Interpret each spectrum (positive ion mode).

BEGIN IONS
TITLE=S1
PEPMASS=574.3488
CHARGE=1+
70.0654 294 C4H8N+
72.0810 122 C4H10N+
86.0965 999 C5H12N+
120.0808 129 C8H10N+
187.1078 121 C8H15N2O3+
199.1806 138 C11H23N2O+
201.1235 272 C9H17N2O3+
215.1389 127 C10H19N2O3+
229.1182 168 C10H17N2O4+
342.2021 147 C16H28N3O5+
END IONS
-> Tentative composition C26H48N5O9+. This spectrum alone may not be enough to confirm it. Elutes at 2.6 min.

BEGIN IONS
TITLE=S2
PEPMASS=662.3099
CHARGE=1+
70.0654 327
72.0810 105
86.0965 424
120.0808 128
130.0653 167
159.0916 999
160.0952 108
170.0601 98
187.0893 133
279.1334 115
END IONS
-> Low-mass fragments fit 159.0916 C10H11N2+, 130.0653 C9H8N+, 120.0808 C8H10N+, 86.0965 C5H12N+, 72.0810 C4H10N+, 70.0654 C4H8N+. Often a marker: 159.0916 (tryptophan immonium), 130.0653 (indole methylene), 86.0965 (leucine or isoleucine immonium); isomers are possible. No formula scored well. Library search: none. Elutes at 2.7 min.

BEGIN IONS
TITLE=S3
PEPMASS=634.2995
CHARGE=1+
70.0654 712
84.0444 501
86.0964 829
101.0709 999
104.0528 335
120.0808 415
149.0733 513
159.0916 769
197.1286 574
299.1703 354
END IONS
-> Low-mass fragments fit 159.0916 C10H11N2+, 120.0808 C8H10N+, 101.0709 C4H9N2O+, 86.0964 C5H12N+, 84.0444 C4H6NO+, 70.0654 C4H8N+. Often a marker: 159.0916 (tryptophan immonium), 120.0808 (phenylalanine immonium), 86.0964 (leucine or isoleucine immonium); isomers are possible. No formula scored well. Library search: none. Elutes at 2.7 min.

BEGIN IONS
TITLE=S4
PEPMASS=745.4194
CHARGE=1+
70.0654 393 C4H8N+
86.0965 999 C5H12N+
120.0823 190
187.1079 507 C8H15N2O3+
230.1304 171
231.1127 287 C13H15N2O2+
244.1289 217
248.1389 273 C13H18N3O2+
276.1339 299 C14H18N3O3+
389.2187 312
END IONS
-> Tentative composition C36H57N8O9+. Likely class: Polypeptides. Elutes at 3.1 min.

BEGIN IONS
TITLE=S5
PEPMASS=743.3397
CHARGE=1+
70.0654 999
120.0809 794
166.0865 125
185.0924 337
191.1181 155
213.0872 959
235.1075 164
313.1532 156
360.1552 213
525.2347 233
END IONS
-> Low-mass fragments fit 120.0809 C8H10N+, 70.0654 C4H8N+. Often a marker: 120.0809 (phenylalanine immonium), 70.0654 (proline immonium); isomers are possible. No formula scored well. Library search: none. Elutes at 3.5 min.

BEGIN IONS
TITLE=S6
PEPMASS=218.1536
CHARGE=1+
60.0449 145 C2H6NO+
81.0700 141 C6H9+
95.0856 140 C7H11+
109.1012 105 C8H13+
121.1013 100 C9H13+
145.1014 104 C11H13+
159.1169 121 C12H15+
200.2014 105
201.1641 134
218.1540 999 C14H20NO+ precursor
END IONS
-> Tentative composition C14H20NO+. Elutes at 3.6 min.

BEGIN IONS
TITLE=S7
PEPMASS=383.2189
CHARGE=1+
83.0857 234 C6H11+
87.0562 216
93.0699 177 C7H9+
95.0855 179 C7H11+
121.0649 999 C8H9O+
133.0609 487
215.1430 383 C15H19O+
233.1535 568 C15H21O2+
285.1851 141 C19H25O2+
303.1953 151
END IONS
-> Tentative composition C22H32NaO4+. Elutes at 3.6 min.

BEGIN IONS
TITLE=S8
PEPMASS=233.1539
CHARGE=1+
93.0699 306 C7H9+
95.0855 272 C7H11+
107.0856 251 C8H11+
121.1013 256 C9H13+
133.1013 215 C10H13+
135.1170 295 C10H15+
187.1486 210 C14H19+
204.1381 217
217.1588 999
233.1571 377
END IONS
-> The ion is C15H21O2+. Elutes at 3.7 min.

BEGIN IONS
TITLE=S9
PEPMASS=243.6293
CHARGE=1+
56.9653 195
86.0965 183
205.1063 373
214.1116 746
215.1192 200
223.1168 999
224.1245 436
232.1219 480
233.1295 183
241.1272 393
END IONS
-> No formula scored well. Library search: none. Elutes at 4.3 min.

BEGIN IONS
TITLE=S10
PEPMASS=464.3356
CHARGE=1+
90.0549 473 C3H8NO2+
95.0854 309 C7H11+
107.0855 340 C8H11+
126.0221 999
135.1169 324 C10H15+
161.1323 334 C12H17+
201.1640 431 C15H21+
215.1792 369 C16H23+
339.2678 450 C24H35O+
428.3165 641 C27H42NO3+
END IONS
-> The ion is C27H46NO5+. Likely class: Steroids and steroid derivatives. Elutes at 4.7 min.

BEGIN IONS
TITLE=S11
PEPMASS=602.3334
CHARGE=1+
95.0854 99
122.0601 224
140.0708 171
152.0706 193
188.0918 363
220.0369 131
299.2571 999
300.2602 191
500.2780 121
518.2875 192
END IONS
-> Low-mass fragments fit 95.0854 C7H11+. No formula scored well. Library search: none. Elutes at 4.9 min.

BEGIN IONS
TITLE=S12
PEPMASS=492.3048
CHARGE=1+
60.0812 25
86.0964 106 C5H12N+
104.1069 137 C5H14NO+
124.9999 40 C2H6O4P+
184.0734 999 C5H15NO4P+
END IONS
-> A weak lead: LPC 16:2, C24H46NO7P, [M+H]+. Elutes at 4.9 min.

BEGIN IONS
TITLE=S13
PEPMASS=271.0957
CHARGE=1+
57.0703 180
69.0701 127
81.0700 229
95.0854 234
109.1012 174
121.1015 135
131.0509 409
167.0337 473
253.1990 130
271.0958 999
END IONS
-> Low-mass fragments fit 121.1015 C9H13+, 109.1012 C8H13+, 95.0854 C7H11+, 81.0700 C6H9+, 69.0701 C5H9+, 57.0703 C4H9+. Candidate ion formulas, none certain: C11H16ClN4O2+, score 0.10. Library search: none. Elutes at 5.2 min.

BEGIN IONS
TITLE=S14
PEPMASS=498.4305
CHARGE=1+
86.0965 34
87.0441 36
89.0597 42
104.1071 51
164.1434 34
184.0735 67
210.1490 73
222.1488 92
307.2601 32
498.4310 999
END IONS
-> Low-mass fragments fit 164.1434 C11H18N+, 104.1071 C5H14NO+, 89.0597 C4H9O2+, 87.0441 C4H7O2+, 86.0965 C5H12N+. Often a marker: 104.1071 (choline), 89.0597 (polyethylene glycol unit); isomers are possible. No formula scored well. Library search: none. Elutes at 5.7 min.

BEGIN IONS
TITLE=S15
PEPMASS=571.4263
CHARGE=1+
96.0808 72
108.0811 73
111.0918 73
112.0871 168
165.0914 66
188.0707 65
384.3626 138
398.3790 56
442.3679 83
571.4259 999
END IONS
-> Low-mass fragments fit 111.0918 C6H11N2+, 108.0811 C7H10N+, 96.0808 C6H10N+. No formula scored well. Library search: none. Elutes at 5.7 min.

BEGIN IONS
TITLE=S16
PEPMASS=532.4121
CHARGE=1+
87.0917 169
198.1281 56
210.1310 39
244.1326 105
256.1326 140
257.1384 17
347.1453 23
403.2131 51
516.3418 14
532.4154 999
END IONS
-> Low-mass fragments fit 87.0917 C4H11N2+. No formula scored well. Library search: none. Elutes at 5.9 min.

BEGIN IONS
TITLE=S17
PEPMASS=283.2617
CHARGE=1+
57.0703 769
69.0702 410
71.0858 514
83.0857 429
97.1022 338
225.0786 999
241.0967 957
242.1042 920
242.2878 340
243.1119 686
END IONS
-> The ion is C18H35O2+. Much of the strong signal is not assigned to this ion. Elutes at 6.0 min.

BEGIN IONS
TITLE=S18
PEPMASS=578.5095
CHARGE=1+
59.0499 14 C3H7O+
85.0766 16
87.0449 79 C4H7O2+
164.9005 17
314.2251 13
555.2122 16
578.5109 999 C34H69NNaO4+ precursor
END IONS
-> Probably Cer 34:0;O3, C34H69NO4, as [M+Na]+. Another ion of the same compound would help confirm this. Elutes at 7.3 min.

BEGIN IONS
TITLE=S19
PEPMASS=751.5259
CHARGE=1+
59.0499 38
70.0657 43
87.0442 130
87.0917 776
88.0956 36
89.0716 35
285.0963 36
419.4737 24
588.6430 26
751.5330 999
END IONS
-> Low-mass fragments fit 87.0917 C4H11N2+, 87.0442 C4H7O2+, 70.0657 C4H8N+. No formula scored well. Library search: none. Elutes at 7.6 min.

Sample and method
Species: Mus musculus
Instrument: Q-Exactive
Preparation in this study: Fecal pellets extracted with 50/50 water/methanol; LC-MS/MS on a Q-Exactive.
Setting: On counter
Cage: 4
Extract: 50/50 water/methanol
Medium: high-fat diet
Material: feces
Latitude and longitude as deposited: 32.84 N, 117.26 W
Time: collection 5
Treatment: room air control
Dose: 8 weeks
Genotype: LDLR knockout
Title: Mouse Fecal Metabolites
Repository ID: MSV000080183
